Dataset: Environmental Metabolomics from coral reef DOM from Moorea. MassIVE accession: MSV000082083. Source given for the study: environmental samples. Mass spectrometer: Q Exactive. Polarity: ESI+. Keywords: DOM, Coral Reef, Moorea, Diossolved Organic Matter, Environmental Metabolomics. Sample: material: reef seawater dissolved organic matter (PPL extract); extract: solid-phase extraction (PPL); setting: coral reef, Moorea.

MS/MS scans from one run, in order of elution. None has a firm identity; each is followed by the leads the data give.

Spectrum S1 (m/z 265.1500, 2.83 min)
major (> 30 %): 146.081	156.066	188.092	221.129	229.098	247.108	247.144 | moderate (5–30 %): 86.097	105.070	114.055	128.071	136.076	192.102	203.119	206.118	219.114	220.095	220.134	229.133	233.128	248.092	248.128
Low-mass fragments fit 146.081 C6H12NO3+, 128.071 C6H10NO2+, 114.055 C5H8NO2+, 86.097 C5H12N+.

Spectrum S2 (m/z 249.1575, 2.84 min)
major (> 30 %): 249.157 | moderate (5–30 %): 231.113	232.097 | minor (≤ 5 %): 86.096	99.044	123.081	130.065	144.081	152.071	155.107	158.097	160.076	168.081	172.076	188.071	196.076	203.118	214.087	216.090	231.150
Best ion formula, uncertain: C12H22N2NaO2+. This ion alone may not settle the call.

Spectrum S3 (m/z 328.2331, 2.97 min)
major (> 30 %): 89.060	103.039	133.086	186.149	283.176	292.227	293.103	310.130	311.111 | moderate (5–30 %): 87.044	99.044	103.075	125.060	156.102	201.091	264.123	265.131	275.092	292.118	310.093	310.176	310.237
Likely formula C14H30O7 ([M+NH4]+, ion C14H34NO7+).
